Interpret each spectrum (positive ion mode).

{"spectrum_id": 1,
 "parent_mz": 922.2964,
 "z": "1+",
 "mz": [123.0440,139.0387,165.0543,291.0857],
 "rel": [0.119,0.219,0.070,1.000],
 "ion": ["C7H7O2+","C7H7O3+","C9H9O3+","C15H15O6+"]}
Assignment: Likely formula C21H24O11 ([2M+NH4]+, ion C42H52NO22+). Another ion of the same compound would help confirm this. Estimated probability 0.77. Retention time: 212 s.

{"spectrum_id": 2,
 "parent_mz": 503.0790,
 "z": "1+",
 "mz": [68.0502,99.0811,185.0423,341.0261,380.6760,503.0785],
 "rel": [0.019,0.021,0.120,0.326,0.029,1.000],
 "ion": ["","C6H11O+","C6H10NaO5+","C15H10NaO8+ (C6H10O5 lost)","","C21H20NaO13+ precursor"]}
Assignment: [M+Na]+ of C21H20O13; a weak lead is Myricetin-3-O-galactoside, O=c1c(OC2OC(CO)C(O)C(O)C2O)c(-c2cc(O)c(O)c(O)c2)oc2cc(O)cc(O)c12 or something close to it. Estimated probability 0.52. Retention time: 214 s.
Structure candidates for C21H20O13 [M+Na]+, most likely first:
Myricetin-3-O-galactoside, O=c1c(OC2OC(CO)C(O)C(O)C2O)c(-c2cc(O)c(O)c(O)c2)oc2cc(O)cc(O)c12 0.41
O=c1c(OC2(CO)OCC(O)C(O)C2O)c(-c2cc(O)c(O)c(O)c2)oc2cc(O)cc(O)c12 0.05
other 0.54

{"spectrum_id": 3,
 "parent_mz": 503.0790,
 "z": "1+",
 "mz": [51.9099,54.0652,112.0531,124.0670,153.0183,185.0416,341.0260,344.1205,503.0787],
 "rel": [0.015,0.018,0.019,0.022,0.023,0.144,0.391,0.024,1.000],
 "ion": ["","","","","C7H5O4+","C6H10NaO5+","C15H10NaO8+ (C6H10O5 lost)","","C21H20NaO13+ precursor"]}
Assignment: [M+Na]+ of C21H20O13; a weak lead is Myricetin-3-O-galactoside, O=c1c(OC2OC(CO)C(O)C(O)C2O)c(-c2cc(O)c(O)c(O)c2)oc2cc(O)cc(O)c12 or something close to it. Estimated probability 0.64. Retention time: 215 s.
Structure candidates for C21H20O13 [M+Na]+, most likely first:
Gossypin, O=c1c(O)c(-c2ccc(O)c(O)c2)oc2c(OC3OC(CO)C(O)C(O)C3O)c(O)cc(O)c12 0.17
Myricetin-3-O-galactoside, O=c1c(OC2OC(CO)C(O)C(O)C2O)c(-c2cc(O)c(O)c(O)c2)oc2cc(O)cc(O)c12 0.10
Quercetagitrin, O=c1c(O)c(-c2ccc(O)c(O)c2)oc2cc(OC3OC(CO)C(O)C(O)C3O)c(O)c(O)c12 0.04
other 0.69

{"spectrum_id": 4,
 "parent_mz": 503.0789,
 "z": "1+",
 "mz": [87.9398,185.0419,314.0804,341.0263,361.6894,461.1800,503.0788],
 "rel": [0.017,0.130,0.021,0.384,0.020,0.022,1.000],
 "ion": ["","C6H10NaO5+","","C15H10NaO8+ (C6H10O5 lost)","","","C21H20NaO13+ precursor"]}
Assignment: [M+Na]+ of C21H20O13; a weak lead is Myricetin-3-O-galactoside, O=c1c(OC2OC(CO)C(O)C(O)C2O)c(-c2cc(O)c(O)c(O)c2)oc2cc(O)cc(O)c12 or something close to it. Estimated probability 0.53. Retention time: 216 s.
Structure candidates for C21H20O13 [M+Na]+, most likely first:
Myricetin-3-O-galactoside, O=c1c(OC2OC(CO)C(O)C(O)C2O)c(-c2cc(O)c(O)c(O)c2)oc2cc(O)cc(O)c12 0.53
other 0.47

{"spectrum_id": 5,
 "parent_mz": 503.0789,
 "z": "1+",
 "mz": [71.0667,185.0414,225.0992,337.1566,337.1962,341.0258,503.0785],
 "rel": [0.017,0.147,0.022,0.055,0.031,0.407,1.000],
 "ion": ["","C6H10NaO5+","","","","C15H10NaO8+ (C6H10O5 lost)","C21H20NaO13+ precursor"]}
Assignment: Likely formula C21H20O13 ([M+Na]+, ion C21H20NaO13+). Estimated probability 0.75. Retention time: 216 s.
Structure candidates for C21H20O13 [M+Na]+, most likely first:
Myricetin-3-O-galactoside, O=c1c(OC2OC(CO)C(O)C(O)C2O)c(-c2cc(O)c(O)c(O)c2)oc2cc(O)cc(O)c12 0.22
other 0.78

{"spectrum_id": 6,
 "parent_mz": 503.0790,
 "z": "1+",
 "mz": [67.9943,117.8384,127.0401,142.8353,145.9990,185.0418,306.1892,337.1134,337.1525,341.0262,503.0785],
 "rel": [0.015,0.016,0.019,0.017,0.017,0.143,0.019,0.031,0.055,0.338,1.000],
 "ion": ["","","C6H7O3+","","","C6H10NaO5+","","","","C15H10NaO8+ (C6H10O5 lost)","C21H20NaO13+ precursor"]}
Assignment: Likely formula C21H20O13 ([M+Na]+, ion C21H20NaO13+). A better scan would help confirm this. Estimated probability 0.79. Retention time: 217 s.
Structure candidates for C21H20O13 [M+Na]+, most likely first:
Myricetin-3-O-galactoside, O=c1c(OC2OC(CO)C(O)C(O)C2O)c(-c2cc(O)c(O)c(O)c2)oc2cc(O)cc(O)c12 0.43
other 0.57

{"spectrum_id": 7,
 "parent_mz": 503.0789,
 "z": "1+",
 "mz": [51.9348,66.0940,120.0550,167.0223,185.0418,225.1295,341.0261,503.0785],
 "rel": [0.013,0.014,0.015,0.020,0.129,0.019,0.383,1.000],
 "ion": ["","","","","C6H10NaO5+","","C15H10NaO8+ (C6H10O5 lost)","C21H20NaO13+ precursor"]}
Assignment: [M+Na]+ of C21H20O13; a weak lead is Myricetin-3-O-galactoside, O=c1c(OC2OC(CO)C(O)C(O)C2O)c(-c2cc(O)c(O)c(O)c2)oc2cc(O)cc(O)c12 or something close to it. Estimated probability 0.53. Retention time: 218 s.
Structure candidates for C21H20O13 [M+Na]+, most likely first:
Myricetin-3-O-galactoside, O=c1c(OC2OC(CO)C(O)C(O)C2O)c(-c2cc(O)c(O)c(O)c2)oc2cc(O)cc(O)c12 0.53
other 0.47

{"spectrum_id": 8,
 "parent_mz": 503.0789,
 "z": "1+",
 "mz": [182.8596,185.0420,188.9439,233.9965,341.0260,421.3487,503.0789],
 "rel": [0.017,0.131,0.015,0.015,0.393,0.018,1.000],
 "ion": ["","C6H10NaO5+","","","C15H10NaO8+ (C6H10O5 lost)","","C21H20NaO13+ precursor"]}
Assignment: [M+Na]+ of C21H20O13; a weak lead is Myricetin-3-O-galactoside, O=c1c(OC2OC(CO)C(O)C(O)C2O)c(-c2cc(O)c(O)c(O)c2)oc2cc(O)cc(O)c12 or something close to it. Estimated probability 0.53. Retention time: 219 s.
Structure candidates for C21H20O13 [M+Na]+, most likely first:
Myricetin-3-O-galactoside, O=c1c(OC2OC(CO)C(O)C(O)C2O)c(-c2cc(O)c(O)c(O)c2)oc2cc(O)cc(O)c12 0.53
other 0.47

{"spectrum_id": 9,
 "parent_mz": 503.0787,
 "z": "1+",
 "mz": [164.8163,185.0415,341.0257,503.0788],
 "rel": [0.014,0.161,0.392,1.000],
 "ion": ["","C6H10NaO5+","C15H10NaO8+ (C6H10O5 lost)","C21H20NaO13+ precursor"]}
Assignment: [M+Na]+ of C21H20O13; a weak lead is Myricetin-3-O-galactoside, O=c1c(OC2OC(CO)C(O)C(O)C2O)c(-c2cc(O)c(O)c(O)c2)oc2cc(O)cc(O)c12 or something close to it. Estimated probability 0.52. Retention time: 219 s.
Structure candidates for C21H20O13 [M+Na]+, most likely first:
Myricetin-3-O-galactoside, O=c1c(OC2OC(CO)C(O)C(O)C2O)c(-c2cc(O)c(O)c(O)c2)oc2cc(O)cc(O)c12 0.41
O=c1c(OC2(CO)OCC(O)C(O)C2O)c(-c2cc(O)c(O)c(O)c2)oc2cc(O)cc(O)c12 0.04
other 0.55

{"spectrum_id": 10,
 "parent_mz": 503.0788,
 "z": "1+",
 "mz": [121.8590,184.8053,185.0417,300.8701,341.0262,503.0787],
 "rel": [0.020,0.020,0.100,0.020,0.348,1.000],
 "ion": ["","","C6H10NaO5+","","C15H10NaO8+ (C6H10O5 lost)","C21H20NaO13+ precursor"]}
Assignment: Likely formula C21H20O13 ([M+Na]+, ion C21H20NaO13+). Estimated probability 0.78. Retention time: 220 s.
Structure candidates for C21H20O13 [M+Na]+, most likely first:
Myricetin-3-O-galactoside, O=c1c(OC2OC(CO)C(O)C(O)C2O)c(-c2cc(O)c(O)c(O)c2)oc2cc(O)cc(O)c12 0.41
O=c1c(-c2cc(O)c(O)c(O)c2)coc2cc(O)c(O)c(OC3OC(CO)C(O)C(O)C3O)c12 0.04
other 0.55

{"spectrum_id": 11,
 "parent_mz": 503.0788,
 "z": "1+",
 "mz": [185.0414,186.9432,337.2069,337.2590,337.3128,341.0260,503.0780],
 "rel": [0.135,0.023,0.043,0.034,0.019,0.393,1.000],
 "ion": ["C6H10NaO5+","","","","","C15H10NaO8+ (C6H10O5 lost)","C21H20NaO13+ precursor"]}
Assignment: Tentative composition C21H20NaO13+. Estimated probability 0.61. Retention time: 221 s.
Structure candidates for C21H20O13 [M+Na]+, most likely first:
Myricetin-3-O-galactoside, O=c1c(OC2OC(CO)C(O)C(O)C2O)c(-c2cc(O)c(O)c(O)c2)oc2cc(O)cc(O)c12 0.22
other 0.78

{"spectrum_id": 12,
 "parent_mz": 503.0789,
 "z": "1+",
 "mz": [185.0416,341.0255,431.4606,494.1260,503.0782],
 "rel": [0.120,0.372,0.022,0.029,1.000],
 "ion": ["C6H10NaO5+","C15H10NaO8+ (C6H10O5 lost)","","","C21H20NaO13+ precursor"]}
Assignment: [M+Na]+ of C21H20O13; a weak lead is Myricetin-3-O-galactoside, O=c1c(OC2OC(CO)C(O)C(O)C2O)c(-c2cc(O)c(O)c(O)c2)oc2cc(O)cc(O)c12 or something close to it. Estimated probability 0.52. Retention time: 222 s.
Structure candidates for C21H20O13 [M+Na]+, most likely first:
Myricetin-3-O-galactoside, O=c1c(OC2OC(CO)C(O)C(O)C2O)c(-c2cc(O)c(O)c(O)c2)oc2cc(O)cc(O)c12 0.48
other 0.52

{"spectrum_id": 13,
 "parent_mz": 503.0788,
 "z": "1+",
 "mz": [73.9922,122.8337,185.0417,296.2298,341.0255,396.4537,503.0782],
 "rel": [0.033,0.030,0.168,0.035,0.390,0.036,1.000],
 "ion": ["","","C6H10NaO5+","","C15H10NaO8+ (C6H10O5 lost)","","C21H20NaO13+ precursor"]}
Assignment: [M+Na]+ of C21H20O13; a weak lead is Myricetin-3-O-galactoside, O=c1c(OC2OC(CO)C(O)C(O)C2O)c(-c2cc(O)c(O)c(O)c2)oc2cc(O)cc(O)c12 or something close to it. Estimated probability 0.52. Retention time: 224 s.
Structure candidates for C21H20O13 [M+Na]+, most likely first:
Myricetin-3-O-galactoside, O=c1c(OC2OC(CO)C(O)C(O)C2O)c(-c2cc(O)c(O)c(O)c2)oc2cc(O)cc(O)c12 0.52
Gossypin, O=c1c(O)c(-c2ccc(O)c(O)c2)oc2c(OC3OC(CO)C(O)C(O)C3O)c(O)cc(O)c12 0.03
other 0.45

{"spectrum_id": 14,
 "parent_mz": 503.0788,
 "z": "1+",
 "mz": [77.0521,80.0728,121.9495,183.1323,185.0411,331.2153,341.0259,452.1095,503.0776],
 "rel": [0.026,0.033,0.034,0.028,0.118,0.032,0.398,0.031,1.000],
 "ion": ["","","","","","","C15H10NaO8+ (C6H10O5 lost)","","C21H20NaO13+ precursor"]}
Assignment: [M+Na]+ of C21H20O13; a weak lead is Myricetin-3-O-galactoside, O=c1c(OC2OC(CO)C(O)C(O)C2O)c(-c2cc(O)c(O)c(O)c2)oc2cc(O)cc(O)c12 or something close to it. Estimated probability 0.52. Retention time: 224 s.
Structure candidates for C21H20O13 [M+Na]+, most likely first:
Myricetin-3-O-galactoside, O=c1c(OC2OC(CO)C(O)C(O)C2O)c(-c2cc(O)c(O)c(O)c2)oc2cc(O)cc(O)c12 0.52
other 0.48

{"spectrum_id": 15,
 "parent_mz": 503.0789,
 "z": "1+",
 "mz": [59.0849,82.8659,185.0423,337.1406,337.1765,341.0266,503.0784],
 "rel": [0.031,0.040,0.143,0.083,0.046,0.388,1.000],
 "ion": ["C4H11+","","C6H10NaO5+","","","C15H10NaO8+ (C6H10O5 lost)","C21H20NaO13+ precursor"]}
Assignment: [M+Na]+ of C21H20O13; a weak lead is Myricetin-3-O-galactoside, O=c1c(OC2OC(CO)C(O)C(O)C2O)c(-c2cc(O)c(O)c(O)c2)oc2cc(O)cc(O)c12 or something close to it. Estimated probability 0.64. Retention time: 225 s.
Structure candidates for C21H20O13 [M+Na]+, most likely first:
Gossypin, O=c1c(O)c(-c2ccc(O)c(O)c2)oc2c(OC3OC(CO)C(O)C(O)C3O)c(O)cc(O)c12 0.17
Myricetin-3-O-galactoside, O=c1c(OC2OC(CO)C(O)C(O)C2O)c(-c2cc(O)c(O)c(O)c2)oc2cc(O)cc(O)c12 0.10
Quercetagitrin, O=c1c(O)c(-c2ccc(O)c(O)c2)oc2cc(OC3OC(CO)C(O)C(O)C3O)c(O)c(O)c12 0.04
other 0.69

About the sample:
Sample origin: Saxifraga stolonifera
Instrument: Orbitrap Fusion
Sample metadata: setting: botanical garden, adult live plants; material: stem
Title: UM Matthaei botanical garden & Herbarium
